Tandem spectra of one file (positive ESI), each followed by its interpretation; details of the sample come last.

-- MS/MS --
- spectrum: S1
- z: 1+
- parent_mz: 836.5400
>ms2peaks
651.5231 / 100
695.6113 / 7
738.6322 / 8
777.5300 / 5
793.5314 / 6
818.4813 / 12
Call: Ion formula probably C46H79NO10P+. Class: Glycerophospholipids. Confidence 0.74. Elutes at 1428 s.

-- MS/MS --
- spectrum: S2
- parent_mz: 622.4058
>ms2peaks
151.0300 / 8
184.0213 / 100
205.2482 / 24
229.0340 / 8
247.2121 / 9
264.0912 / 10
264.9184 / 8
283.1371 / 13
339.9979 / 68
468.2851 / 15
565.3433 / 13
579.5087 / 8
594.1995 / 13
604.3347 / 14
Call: Candidate ion formulas, none certain: C31H61NO9P+ 0.33. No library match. Elutes at 1382 s.

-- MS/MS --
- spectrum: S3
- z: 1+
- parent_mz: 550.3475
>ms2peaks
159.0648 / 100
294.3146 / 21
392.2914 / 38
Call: Tentatively CCCCCCCCCCCCC=COCC(COP(=O)(O)OCCNC(=O)CCCCC)OC(C)=O or a related isomer (C27H52NO8P, [M+H]+). Confidence 0.51. Elutes at 1502 s.
Peak assignments: 159.0648 = C7H11O4+ | 294.3146 = C20H40N+ | 392.2914 = C20H43NO4P+

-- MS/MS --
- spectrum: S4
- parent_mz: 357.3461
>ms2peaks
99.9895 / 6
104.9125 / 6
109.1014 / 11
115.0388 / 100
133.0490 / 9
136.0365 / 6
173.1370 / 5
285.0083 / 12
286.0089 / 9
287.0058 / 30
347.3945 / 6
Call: Low-mass fragments fit 115.0388 C5H7O3+, 109.1014 C8H13+. No confident formula. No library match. Elutes at 1440 s.

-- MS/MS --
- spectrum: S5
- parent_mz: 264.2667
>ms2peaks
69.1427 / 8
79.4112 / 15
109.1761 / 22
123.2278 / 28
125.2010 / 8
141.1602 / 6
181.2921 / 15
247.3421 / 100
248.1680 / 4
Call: Ion formula probably C18H34N+. A better scan would help confirm this. Some main peaks are unassigned, so the spectrum may be mixed. Elutes at 1454 s.

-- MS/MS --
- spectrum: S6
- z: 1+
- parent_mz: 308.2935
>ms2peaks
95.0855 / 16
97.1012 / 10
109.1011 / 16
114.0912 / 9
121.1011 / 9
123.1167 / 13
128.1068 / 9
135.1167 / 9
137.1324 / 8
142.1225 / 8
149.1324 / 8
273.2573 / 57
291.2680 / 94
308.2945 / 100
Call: Probably FA 20:2 amide, C20H37NO, as [M+H]+. Confidence 0.88. Elutes at 1529 s.
Peak assignments: 95.0855 = C7H11+ | 97.1012 = C7H13+ | 109.1011 = C8H13+ | 114.0912 = C6H12NO+ | 121.1011 = C9H13+ | 123.1167 = C9H15+ | 128.1068 = C7H14NO+ | 135.1167 = C10H15+ | 137.1324 = C10H17+ | 142.1225 = C8H16NO+ | 149.1324 = C11H17+ | 273.2573 = C20H33+ (loss of H2O + NH3) | 291.2680 = C20H35O+ (loss of NH3) | 308.2945 = C20H38NO+ precursor

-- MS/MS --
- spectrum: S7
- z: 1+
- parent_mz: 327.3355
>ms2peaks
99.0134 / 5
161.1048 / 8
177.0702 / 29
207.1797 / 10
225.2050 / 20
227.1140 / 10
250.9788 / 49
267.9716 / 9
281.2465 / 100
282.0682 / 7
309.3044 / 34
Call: The ion is C20H43N2O+. A better scan would help confirm this. Some main peaks are unassigned, so the spectrum may be mixed. Elutes at 1526 s.

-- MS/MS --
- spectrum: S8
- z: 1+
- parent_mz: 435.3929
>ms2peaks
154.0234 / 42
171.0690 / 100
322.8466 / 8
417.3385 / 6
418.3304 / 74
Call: The ion is C27H51N2O2+. A better scan would help confirm this. Some main peaks are unassigned, so the spectrum may be mixed. Elutes at 1532 s.

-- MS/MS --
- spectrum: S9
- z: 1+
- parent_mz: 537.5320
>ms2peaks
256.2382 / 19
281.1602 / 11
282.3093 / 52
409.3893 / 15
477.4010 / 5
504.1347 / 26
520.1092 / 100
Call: Ion formula probably C34H69N2O2+. A better scan would help confirm this. Some main peaks are unassigned, so the spectrum may be mixed. Elutes at 1404 s.

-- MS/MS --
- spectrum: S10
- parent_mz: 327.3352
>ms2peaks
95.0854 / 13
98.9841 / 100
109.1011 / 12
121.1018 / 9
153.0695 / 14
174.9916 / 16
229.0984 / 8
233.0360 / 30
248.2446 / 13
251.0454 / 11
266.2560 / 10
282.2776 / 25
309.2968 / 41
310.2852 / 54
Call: Ion formula probably C20H43N2O+. A better scan would help confirm this. Elutes at 1408 s.

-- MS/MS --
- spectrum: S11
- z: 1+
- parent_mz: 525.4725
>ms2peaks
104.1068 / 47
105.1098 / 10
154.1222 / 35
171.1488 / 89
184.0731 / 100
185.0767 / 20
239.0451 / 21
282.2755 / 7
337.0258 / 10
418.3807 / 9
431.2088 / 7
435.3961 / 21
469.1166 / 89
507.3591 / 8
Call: Low-mass fragments fit 171.1488 C9H19N2O+, 104.1068 C5H14NO+. Commonly read as 104.1068 (choline), though other structures fit. No confident formula. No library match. Elutes at 1485 s.

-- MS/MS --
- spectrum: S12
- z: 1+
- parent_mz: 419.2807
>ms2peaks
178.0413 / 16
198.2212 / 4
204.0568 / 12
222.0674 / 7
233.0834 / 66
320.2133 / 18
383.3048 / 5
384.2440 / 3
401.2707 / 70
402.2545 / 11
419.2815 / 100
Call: Precursor loses NH3 to 402.2545, H2O to 401.2707. Candidate ion formulas, none certain: C25H40ClN2O+ 0.55. The first would be C25H39ClN2O as [M+H]+. Under C25H40ClN2O+: fragment formulas: 402.2545 C25H37ClNO+, 401.2707 C25H38ClN2+, 384.2440 C25H35ClN+, 383.3048 C25H39N2O+, 320.2133 C20H31ClN+, 233.0834 C13H14ClN2+, 222.0674 C12H13ClNO+, 204.0568 C12H11ClN+, 198.2212 C13H28N+, 178.0413 C10H9ClN+. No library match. Elutes at 1489 s.

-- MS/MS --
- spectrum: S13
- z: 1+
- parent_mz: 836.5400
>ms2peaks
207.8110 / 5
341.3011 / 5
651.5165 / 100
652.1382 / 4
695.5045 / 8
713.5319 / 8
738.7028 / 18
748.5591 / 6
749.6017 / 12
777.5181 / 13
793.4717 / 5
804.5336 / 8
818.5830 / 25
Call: Ion formula probably C46H79NO10P+. Confidence 0.58. Elutes at 1362 s.
Peak assignments: 651.5165 = C39H71O7+ | 713.5319 = C44H73O7+

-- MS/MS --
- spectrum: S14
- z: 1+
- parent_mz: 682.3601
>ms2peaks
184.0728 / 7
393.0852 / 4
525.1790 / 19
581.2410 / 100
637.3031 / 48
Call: Precursor loses C2H7N to 637.3031. Candidate ion formulas, none certain: C31H56NO15+ 0.23. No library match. Elutes at 1394 s.

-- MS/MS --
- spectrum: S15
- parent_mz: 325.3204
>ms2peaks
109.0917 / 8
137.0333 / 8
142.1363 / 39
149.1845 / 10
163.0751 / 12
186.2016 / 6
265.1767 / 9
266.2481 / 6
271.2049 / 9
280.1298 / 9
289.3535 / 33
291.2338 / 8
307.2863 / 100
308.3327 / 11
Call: The ion is C20H41N2O+. A better scan would help confirm this. Confidence 0.94. Elutes at 1538 s.
Peak assignments: 266.2481 = C17H32NO+ (loss of C3H9N)

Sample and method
Sample origin: Mus musculus
Mass spectrometer: LTQ Orbitrap Velos
Treatment: West Nile virus E218A mutant
Strain: C57BL/6J
Extract: MPLEx chloroform/methanol, lipid phase
Method: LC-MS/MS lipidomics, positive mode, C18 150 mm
Time: 4 days
Material: brain cortex
Study: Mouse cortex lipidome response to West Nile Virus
